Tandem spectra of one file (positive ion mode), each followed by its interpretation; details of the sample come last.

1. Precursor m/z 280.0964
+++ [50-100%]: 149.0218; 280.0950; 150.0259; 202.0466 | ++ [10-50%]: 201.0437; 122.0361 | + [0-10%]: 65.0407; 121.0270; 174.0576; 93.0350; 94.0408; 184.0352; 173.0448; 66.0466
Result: The ion is C18H16OP+. The selected precursor is its M+1 isotope peak. Eluted at 34.8 min.

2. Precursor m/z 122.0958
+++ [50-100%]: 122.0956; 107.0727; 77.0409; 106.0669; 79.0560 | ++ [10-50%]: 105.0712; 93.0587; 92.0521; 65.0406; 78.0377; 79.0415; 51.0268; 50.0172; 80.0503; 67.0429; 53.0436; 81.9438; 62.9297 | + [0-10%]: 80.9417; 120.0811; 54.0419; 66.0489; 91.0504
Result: C8H12N+; most likely C8H11N as [M+H]+. No structure assigned. Some main peaks are unassigned, so the spectrum may be mixed. Eluted at 34.8 min.

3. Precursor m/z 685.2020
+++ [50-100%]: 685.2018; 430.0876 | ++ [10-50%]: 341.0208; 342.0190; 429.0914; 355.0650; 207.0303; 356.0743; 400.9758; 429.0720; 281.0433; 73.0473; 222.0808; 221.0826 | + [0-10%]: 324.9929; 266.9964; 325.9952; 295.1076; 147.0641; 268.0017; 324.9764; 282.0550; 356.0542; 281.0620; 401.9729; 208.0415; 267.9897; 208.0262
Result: Likely siloxane background ion. (p = 0.95). Eluted at 34.8 min.

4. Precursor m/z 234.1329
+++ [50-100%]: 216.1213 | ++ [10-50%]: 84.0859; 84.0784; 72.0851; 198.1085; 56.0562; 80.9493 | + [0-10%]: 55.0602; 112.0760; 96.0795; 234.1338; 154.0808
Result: Tentative composition C10H20NO5+. The call may need more than this one scan. Eluted at 34.9 min.

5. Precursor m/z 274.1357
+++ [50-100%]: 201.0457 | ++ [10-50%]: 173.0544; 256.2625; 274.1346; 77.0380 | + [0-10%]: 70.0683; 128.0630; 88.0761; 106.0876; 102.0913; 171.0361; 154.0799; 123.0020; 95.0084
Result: Tentative composition C16H21NOP+. (p = 0.56). Eluted at 34.9 min.
Peak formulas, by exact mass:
m/z 274.1346 C16H21NOP+ precursor
m/z 201.0457 C12H10OP+ loss of C4H11N

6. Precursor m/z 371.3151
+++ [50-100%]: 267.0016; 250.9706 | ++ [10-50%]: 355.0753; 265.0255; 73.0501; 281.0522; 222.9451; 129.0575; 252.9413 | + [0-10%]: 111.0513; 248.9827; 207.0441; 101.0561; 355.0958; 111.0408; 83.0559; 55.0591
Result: Likely siloxane background ion. (p = 0.95). Eluted at 34.9 min.

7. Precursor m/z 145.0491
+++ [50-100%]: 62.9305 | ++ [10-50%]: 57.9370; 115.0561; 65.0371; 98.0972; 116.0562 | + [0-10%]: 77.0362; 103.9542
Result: Tentative composition C6H9O4+. Some main peaks are unassigned, so the spectrum may be mixed. Eluted at 34.9 min.

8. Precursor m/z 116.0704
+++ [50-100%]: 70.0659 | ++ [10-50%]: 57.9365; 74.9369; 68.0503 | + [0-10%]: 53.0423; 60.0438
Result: Likely Proline, O=C(O)C1CCCN1 or a close isomer (C5H9NO2, [M+H]+). Class: Carboxylic acids and derivatives. (p = 0.80). Eluted at 34.9 min.
Peak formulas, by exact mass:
m/z 70.0659 C4H8N+ loss of CH2O2
m/z 68.0503 C4H6N+ loss of CH4O2
Ranked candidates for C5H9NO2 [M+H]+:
0.44 Proline, O=C(O)C1CCCN1
0.56 other

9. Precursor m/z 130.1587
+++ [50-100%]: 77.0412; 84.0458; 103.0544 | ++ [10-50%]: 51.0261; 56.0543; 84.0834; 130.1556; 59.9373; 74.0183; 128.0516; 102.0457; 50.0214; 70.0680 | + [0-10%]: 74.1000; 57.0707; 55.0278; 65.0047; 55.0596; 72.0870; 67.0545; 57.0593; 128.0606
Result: The ion is C8H20N+. Some main peaks are unassigned, so the spectrum may be mixed. Eluted at 34.9 min.

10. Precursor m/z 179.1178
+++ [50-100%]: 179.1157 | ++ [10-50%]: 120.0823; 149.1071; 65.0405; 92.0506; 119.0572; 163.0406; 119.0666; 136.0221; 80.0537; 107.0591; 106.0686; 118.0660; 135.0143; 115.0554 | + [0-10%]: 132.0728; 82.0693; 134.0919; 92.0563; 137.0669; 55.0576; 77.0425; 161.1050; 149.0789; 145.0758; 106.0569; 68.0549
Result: Neutral losses: CH2O to 149.1071. Fragments with one fitting formula: 149.1071 C9H13N2+, 118.0660 C8H8N+, 92.0506 C6H6N+. Formula: undetermined. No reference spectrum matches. Eluted at 34.9 min.

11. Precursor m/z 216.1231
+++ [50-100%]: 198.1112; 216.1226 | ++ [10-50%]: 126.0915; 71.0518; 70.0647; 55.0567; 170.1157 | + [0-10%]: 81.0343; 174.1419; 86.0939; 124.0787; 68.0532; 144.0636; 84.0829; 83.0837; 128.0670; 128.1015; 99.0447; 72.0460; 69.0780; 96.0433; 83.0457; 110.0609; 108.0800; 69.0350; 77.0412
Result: Tentative composition C10H18NO4+. The call may need more than this one scan. (p = 0.76). Eluted at 34.9 min.
Peak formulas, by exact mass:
m/z 216.1226 C10H18NO4+ precursor
m/z 198.1112 C10H16NO3+ loss of H2O
m/z 126.0915 C7H12NO+ loss of C3H6O3
m/z 99.0447 C5H7O2+
m/z 81.0343 C5H5O+
m/z 70.0647 C4H8N+

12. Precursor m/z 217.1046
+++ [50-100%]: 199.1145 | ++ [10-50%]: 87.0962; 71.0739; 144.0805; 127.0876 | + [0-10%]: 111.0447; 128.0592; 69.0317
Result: Formula: undetermined. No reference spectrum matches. Eluted at 34.9 min.

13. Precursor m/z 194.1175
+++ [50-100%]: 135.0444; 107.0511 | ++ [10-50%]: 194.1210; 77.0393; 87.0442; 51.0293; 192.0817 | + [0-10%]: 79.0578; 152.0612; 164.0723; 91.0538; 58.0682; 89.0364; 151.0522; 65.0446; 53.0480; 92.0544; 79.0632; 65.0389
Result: The ion is C11H16NO2+. This scan alone may not settle the call. (p = 0.95). Eluted at 34.9 min.
Peak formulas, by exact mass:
m/z 135.0444 C8H7O2+ loss of C3H9N
m/z 91.0538 C7H7+
m/z 87.0442 C4H7O2+
m/z 77.0393 C6H5+
Ranked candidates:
0.13 (4-carboxyphenyl)methyl-trimethylazanium, C[N+](C)(C)Cc1ccc(C(=O)O)cc1 as [M]+
0.03 2-phenyl-2-(trimethylazaniumyl)acetate, C[N+](C)(C)C(C(=O)[O-])c1ccccc1 as [M+H]+
0.03 C[N+](C)(C)CC(=O)c1ccc(O)cc1 as [M]+ (in silico)
0.81 other

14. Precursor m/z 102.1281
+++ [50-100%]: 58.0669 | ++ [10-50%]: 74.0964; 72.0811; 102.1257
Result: Tentative composition C6H16N+. This scan alone may not settle the call. Some main peaks are unassigned, so the spectrum may be mixed. Eluted at 34.9 min.

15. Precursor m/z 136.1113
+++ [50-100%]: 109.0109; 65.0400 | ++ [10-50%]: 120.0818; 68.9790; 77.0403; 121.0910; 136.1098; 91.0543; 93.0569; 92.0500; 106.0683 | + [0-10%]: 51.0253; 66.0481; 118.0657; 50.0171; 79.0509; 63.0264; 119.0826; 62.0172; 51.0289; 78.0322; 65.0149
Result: The ion is C9H14N+. Eluted at 34.9 min.

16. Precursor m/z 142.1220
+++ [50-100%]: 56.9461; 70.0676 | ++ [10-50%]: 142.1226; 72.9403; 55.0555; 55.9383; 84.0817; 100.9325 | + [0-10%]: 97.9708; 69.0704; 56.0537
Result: Fragments with one fitting formula: 84.0817 C5H10N+, 69.0704 C5H9+. Formula: undetermined. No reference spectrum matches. Eluted at 35.0 min.

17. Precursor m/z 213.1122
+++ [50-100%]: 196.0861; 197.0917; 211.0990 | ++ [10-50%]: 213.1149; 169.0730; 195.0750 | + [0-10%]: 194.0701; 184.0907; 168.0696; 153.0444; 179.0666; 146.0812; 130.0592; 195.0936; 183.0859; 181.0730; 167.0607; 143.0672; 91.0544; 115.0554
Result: C12H13N4+; most likely C12H12N4 as [M+H]+. No structure assigned. Eluted at 35.0 min.

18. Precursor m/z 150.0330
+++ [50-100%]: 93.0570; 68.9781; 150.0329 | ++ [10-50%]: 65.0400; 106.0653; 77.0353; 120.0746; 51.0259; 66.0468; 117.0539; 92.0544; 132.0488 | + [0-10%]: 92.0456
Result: Fragments with one fitting formula: 117.0539 C5H9O3+. Formula: undetermined. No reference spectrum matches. Eluted at 35.0 min.

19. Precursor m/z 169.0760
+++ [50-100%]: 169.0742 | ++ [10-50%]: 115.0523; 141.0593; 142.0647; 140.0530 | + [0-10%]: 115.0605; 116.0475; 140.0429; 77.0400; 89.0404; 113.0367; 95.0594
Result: Neutral losses: HCN to 142.0647. Fragments with one fitting formula: 142.0647 C10H8N+. Formula: undetermined. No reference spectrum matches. Eluted at 35.0 min.

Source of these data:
Source given for the study: vinegar
Instrument: Agilent 5977B,  TripleTOF5600
Sample metadata: material: commercial vinegar
Study: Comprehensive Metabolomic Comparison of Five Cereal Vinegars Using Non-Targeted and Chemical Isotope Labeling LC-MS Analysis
Tags: GC-MS, LC-MS
